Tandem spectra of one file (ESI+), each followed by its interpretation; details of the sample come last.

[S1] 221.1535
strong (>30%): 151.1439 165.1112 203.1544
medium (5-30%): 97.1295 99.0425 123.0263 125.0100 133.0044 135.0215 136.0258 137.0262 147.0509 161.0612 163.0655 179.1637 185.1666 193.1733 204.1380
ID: The ion is C14H21O2+. This scan alone may not settle the call. Much of the strong signal is not assigned to this ion. Eluted at 13.8 min.

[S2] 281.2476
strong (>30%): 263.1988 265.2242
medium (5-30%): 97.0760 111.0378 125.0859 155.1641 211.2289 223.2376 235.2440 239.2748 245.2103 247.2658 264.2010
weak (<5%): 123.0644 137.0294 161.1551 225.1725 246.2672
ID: The ion is C18H33O2+. This scan alone may not settle the call. Much of the strong signal is not assigned to this ion. Eluted at 14.6 min.

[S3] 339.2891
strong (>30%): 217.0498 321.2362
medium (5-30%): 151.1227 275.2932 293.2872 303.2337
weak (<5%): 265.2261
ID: The ion is C21H39O3+. This scan alone may not settle the call. Much of the strong signal is not assigned to this ion. Eluted at 15.1 min.

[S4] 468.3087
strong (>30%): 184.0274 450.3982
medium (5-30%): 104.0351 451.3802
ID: The ion is C22H47NO7P+. This scan alone may not settle the call. Much of the strong signal is not assigned to this ion. Eluted at 13.7 min.

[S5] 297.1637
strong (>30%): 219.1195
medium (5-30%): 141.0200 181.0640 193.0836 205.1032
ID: The ion is C23H21+. This scan alone may not settle the call. Much of the strong signal is not assigned to this ion. Eluted at 14.7 min.

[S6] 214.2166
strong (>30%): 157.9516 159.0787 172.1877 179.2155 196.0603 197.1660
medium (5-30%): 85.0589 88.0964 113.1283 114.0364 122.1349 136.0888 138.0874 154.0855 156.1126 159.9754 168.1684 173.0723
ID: Ion formula probably C13H28NO+. This scan alone may not settle the call. Much of the strong signal is not assigned to this ion. Eluted at 14.7 min.

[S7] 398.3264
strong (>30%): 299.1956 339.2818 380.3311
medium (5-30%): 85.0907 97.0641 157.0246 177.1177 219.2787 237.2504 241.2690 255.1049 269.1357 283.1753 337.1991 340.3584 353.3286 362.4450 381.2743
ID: The ion is C23H44NO4+. This scan alone may not settle the call. Much of the strong signal is not assigned to this ion. Eluted at 15.0 min.

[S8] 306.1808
strong (>30%): 222.1158 [C15H14N2+•] 223.1071 [C11H15N2O3+ loss of C5H9N] 288.3188
medium (5-30%): 131.0030 139.1839 183.1332 184.1799 250.1973 261.2552 278.2722 289.2335
weak (<5%): 122.0730
ID: Ion formula probably C16H24N3O3+. This scan alone may not settle the call. Eluted at 13.9 min.

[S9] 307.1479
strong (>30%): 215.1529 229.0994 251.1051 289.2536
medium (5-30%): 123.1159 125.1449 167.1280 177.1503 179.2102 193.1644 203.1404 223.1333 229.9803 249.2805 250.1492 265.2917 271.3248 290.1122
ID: Ion formula probably C24H19+. This scan alone may not settle the call. Much of the strong signal is not assigned to this ion. Eluted at 15.1 min.

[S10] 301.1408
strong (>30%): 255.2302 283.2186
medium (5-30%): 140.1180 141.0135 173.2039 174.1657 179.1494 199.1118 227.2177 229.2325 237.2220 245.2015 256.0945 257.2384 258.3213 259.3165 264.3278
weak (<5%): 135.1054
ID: Ion formula probably C16H22NaO4+. This scan alone may not settle the call. Much of the strong signal is not assigned to this ion. Eluted at 14.3 min.

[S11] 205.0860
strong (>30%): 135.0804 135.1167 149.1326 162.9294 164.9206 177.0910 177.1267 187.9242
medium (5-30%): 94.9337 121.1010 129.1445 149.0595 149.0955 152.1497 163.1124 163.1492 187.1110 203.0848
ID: The ion is C12H13O3+. This scan alone may not settle the call. Eluted at 14.2 min.

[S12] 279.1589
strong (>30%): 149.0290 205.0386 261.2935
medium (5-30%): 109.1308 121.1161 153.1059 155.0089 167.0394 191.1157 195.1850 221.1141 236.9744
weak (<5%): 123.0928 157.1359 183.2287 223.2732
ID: The ion is C16H23O4+. This scan alone may not settle the call. Much of the strong signal is not assigned to this ion. Eluted at 14.9 min.

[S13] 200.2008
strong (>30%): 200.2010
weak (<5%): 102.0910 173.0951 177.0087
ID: Likely formula C12H25NO ([M+H]+, ion C12H26NO+). Eluted at 14.0 min.

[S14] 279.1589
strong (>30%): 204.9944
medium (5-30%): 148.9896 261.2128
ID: The ion is C16H23O4+. This scan alone may not settle the call. Much of the strong signal is not assigned to this ion. Eluted at 13.8 min.

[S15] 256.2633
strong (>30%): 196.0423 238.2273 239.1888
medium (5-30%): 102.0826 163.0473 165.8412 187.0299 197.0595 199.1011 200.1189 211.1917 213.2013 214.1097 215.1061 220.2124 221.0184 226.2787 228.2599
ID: Ion formula probably C16H34NO+. Much of the strong signal is not assigned to this ion. Eluted at 14.0 min.

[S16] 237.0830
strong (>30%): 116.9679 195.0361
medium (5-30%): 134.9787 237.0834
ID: Probably not a sample metabolite as such: calcium adduct ion, CaC8H21O3S+. Eluted at 14.2 min.

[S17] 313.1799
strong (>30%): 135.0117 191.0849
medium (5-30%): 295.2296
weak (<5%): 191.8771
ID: The ion is C20H25O3+. This scan alone may not settle the call. Much of the strong signal is not assigned to this ion. Eluted at 13.8 min.

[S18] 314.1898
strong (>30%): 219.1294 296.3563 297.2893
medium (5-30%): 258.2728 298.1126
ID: Ion formula probably C23H24N+. Another ion of the same compound would help confirm this. Much of the strong signal is not assigned to this ion. Eluted at 14.8 min.

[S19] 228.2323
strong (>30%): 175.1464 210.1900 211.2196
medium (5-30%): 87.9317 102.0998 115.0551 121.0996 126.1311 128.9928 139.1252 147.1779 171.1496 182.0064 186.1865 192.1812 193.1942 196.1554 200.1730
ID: Ion formula probably C14H30NO+. This scan alone may not settle the call. Much of the strong signal is not assigned to this ion. Eluted at 14.1 min.

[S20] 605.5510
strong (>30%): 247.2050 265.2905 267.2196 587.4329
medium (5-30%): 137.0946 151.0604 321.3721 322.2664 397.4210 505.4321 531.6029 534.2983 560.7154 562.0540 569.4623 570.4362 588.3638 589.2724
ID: The ion is C39H73O4+. This scan alone may not settle the call. Eluted at 14.2 min.

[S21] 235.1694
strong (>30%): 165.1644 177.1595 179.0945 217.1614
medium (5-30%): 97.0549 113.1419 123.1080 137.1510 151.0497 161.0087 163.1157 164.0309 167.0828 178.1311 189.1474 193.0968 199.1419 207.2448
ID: Ion formula probably C15H23O2+. Much of the strong signal is not assigned to this ion. Eluted at 14.4 min.

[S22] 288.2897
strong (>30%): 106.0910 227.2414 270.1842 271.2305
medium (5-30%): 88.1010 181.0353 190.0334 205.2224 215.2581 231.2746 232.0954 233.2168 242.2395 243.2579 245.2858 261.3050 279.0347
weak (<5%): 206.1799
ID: Ion formula probably C17H38NO2+. Much of the strong signal is not assigned to this ion. Eluted at 14.1 min.

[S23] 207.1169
strong (>30%): 91.0539 [C7H7+] 129.0699 [C10H9+ loss of C6H6] 207.1166 [precursor]
medium (5-30%): 135.0803 149.0962 151.0755 161.0961 163.1119 164.9301 165.0909 165.1134
weak (<5%): 179.1071 189.1275
ID: Ion formula probably C16H15+. Eluted at 14.4 min.

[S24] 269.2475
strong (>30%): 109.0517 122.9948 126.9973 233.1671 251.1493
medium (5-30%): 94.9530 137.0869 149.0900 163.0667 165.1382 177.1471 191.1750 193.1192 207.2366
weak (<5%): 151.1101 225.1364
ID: The ion is C17H33O2+. This scan alone may not settle the call. Much of the strong signal is not assigned to this ion. Eluted at 13.6 min.

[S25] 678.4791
strong (>30%): 133.0860 [C6H13O3+] 247.2057 [C17H27O+] 291.2321 [C19H31O2+]
medium (5-30%): 121.0648 [C8H9O+] 131.0709 [C6H11O3+] 147.0808 [C10H11O+] 165.0906 [C10H13O2+] 177.1123 [C8H17O4+] 209.1180 [C12H17O3+] 273.2202 [C19H29O+] 457.2411 492.0882
weak (<5%): 140.0402 163.1129 282.0574 393.4774 395.1670 407.8741
ID: Tentatively CCCCCCCCCc1ccc(OCCOCCOCCOCCOCCOCCOCCOCCOCCOCCO)cc1 or a related isomer (C35H64O11, [M+NH4]+). Likely class: Phenol ethers. Eluted at 15.0 min.
Ranked candidates for C35H64O11 [M+NH4]+: CCCCCCCCCc1ccc(OCCOCCOCCOCCOCCOCCOCCOCCOCCOCCO)cc1, p=34% | CC(C)CC(C)CC(C)c1ccc(OCCOCCOCCOCCOCCOCCOCCOCCOCCOCCO)cc1, p=6% | CCC(C)CCC(CC)c1ccc(OCCOCCOCCOCCOCCOCCOCCOCCOCCOCCO)cc1, p=6% | CCCCCCC(C)(C)c1ccc(OCCOCCOCCOCCOCCOCCOCCOCCOCCOCCO)cc1, p=4% | CC(C)CCCCCCc1ccc(OCCOCCOCCOCCOCCOCCOCCOCCOCCOCCO)cc1, p=3% | something else, p=47%

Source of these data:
Species: Homo sapiens
Acquired on: LTQ Orbitrap Velos
Preparation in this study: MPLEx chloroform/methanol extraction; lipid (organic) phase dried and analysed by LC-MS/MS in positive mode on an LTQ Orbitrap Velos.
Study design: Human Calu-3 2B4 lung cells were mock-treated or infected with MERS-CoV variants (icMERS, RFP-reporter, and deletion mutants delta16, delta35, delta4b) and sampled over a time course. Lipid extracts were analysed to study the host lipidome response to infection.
Material: Calu-3 2B4 cells
Time: 0 hours
Method: lipidomics, positive mode
Treatment: MERS-CoV delta4b mutant infection
Dataset: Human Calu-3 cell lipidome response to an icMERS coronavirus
